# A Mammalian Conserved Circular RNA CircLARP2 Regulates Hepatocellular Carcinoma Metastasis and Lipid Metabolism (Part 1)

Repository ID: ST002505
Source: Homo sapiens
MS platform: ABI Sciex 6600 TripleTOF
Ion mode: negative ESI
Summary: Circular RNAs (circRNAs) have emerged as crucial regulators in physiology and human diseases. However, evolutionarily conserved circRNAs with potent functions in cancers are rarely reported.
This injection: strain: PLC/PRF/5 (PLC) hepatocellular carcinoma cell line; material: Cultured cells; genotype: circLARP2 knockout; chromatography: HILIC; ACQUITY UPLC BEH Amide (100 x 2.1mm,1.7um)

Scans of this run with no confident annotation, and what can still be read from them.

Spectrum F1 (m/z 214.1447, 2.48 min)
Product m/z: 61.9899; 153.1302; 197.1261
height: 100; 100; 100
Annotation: Ion formula probably C11H20NO3-. A better scan would help confirm this. Much of the strong signal is not assigned to this ion.

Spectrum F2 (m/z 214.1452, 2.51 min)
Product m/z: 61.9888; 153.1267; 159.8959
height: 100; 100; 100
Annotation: Ion formula probably C11H20NO3-. Much of the strong signal is not assigned to this ion.

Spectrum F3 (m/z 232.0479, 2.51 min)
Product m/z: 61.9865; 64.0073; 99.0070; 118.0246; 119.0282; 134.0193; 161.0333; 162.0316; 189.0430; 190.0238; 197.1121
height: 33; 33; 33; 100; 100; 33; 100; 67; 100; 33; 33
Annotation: Ion formula probably C9H6N5O3-.
Annotated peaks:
  189.0430 C8H5N4O2- loss of HNCO
  162.0316 C7H4N3O2- loss of C2H2N2O

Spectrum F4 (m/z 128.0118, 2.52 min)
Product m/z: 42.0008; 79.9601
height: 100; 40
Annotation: Composition C3H2N3O3-; not identified further. Much of the strong signal is not assigned to this ion.

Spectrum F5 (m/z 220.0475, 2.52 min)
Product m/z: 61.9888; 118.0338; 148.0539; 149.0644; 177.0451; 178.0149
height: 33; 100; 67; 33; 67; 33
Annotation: Ion formula probably C8H6N5O3-. A better scan would help confirm this. Much of the strong signal is not assigned to this ion.

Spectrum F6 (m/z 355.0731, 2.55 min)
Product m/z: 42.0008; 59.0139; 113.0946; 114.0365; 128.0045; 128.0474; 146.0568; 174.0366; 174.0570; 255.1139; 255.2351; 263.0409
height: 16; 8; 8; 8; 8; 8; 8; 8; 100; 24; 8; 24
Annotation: Composition C16H16N2NaO4S-; not identified further. This ion alone may not settle the call.

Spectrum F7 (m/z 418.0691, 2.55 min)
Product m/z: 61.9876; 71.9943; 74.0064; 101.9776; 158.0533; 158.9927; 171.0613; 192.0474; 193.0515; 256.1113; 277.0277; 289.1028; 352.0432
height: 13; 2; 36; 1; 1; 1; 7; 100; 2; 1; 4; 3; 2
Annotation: Candidate ion formulas, none certain: C16H15F3N3O5S- 0.35.

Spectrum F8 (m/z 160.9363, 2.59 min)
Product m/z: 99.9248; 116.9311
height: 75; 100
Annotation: Likely inorganic or metal-containing ion. The spectrum may be mixed.

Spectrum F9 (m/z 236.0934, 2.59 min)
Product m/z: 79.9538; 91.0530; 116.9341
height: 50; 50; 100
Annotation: Composition C12H14NO4-; not identified further. A better scan would help confirm this. Much of the strong signal is not assigned to this ion.

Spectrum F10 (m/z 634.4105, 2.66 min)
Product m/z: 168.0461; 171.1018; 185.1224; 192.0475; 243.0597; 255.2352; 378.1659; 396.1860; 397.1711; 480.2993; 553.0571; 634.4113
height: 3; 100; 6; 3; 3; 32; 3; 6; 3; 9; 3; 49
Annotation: Ion C32H61NO9P-, likely [M-H]- of C32H62NO9P; structure open. Class: Glycerophospholipids.
Annotated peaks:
  634.4113 C32H61NO9P- (precursor)
  171.1018 C9H15O3-
Candidates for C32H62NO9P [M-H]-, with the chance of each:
  CCCCCCCCCCCCCCCC(=O)OCC(COP(=O)(O)OCCN(C)C)OC(=O)CCCCCCCC=O 15%
  none of these 85%

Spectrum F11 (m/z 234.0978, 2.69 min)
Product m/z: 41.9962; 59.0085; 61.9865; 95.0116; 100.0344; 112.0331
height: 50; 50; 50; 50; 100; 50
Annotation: Ion formula probably C9H16NO6-. A better scan would help confirm this. Much of the strong signal is not assigned to this ion.

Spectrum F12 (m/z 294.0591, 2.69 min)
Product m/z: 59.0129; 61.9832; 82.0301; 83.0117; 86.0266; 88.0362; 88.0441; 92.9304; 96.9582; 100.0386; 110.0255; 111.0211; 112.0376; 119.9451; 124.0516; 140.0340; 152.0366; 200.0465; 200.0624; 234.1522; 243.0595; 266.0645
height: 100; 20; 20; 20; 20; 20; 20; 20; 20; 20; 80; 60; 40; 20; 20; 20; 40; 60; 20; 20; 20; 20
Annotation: Fragments with one fitting formula: 110.0255 C5H4NO2-, 82.0301 C4H4NO-, 59.0129 C2H3O2-. The spectrum may be mixed.

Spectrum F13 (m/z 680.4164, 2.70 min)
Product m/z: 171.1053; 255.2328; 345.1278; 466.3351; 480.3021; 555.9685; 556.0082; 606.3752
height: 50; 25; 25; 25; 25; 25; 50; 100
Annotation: A weak lead: PE 27:1;O, C32H62NO9P, [M+HCOO]-. This ion alone may not settle the call.
Annotated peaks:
  606.3752 C30H57NO9P- loss of C3H6O2
  255.2328 C16H31O2-

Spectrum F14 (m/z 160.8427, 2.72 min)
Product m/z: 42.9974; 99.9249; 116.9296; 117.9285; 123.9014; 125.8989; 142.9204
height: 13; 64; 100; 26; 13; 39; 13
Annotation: Likely inorganic or metal-containing ion. A better scan would help confirm this. The spectrum may be mixed.

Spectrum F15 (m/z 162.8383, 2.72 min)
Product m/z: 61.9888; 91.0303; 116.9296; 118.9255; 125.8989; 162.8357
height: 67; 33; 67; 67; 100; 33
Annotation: Likely inorganic or metal-containing ion. The spectrum may be mixed.

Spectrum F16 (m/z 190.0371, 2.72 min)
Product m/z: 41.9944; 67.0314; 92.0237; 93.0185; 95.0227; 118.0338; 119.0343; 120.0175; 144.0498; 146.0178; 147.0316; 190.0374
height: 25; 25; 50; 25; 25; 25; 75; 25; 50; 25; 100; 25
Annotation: Ion formula probably C7H4N5O2-. A better scan would help confirm this. Much of the strong signal is not assigned to this ion.
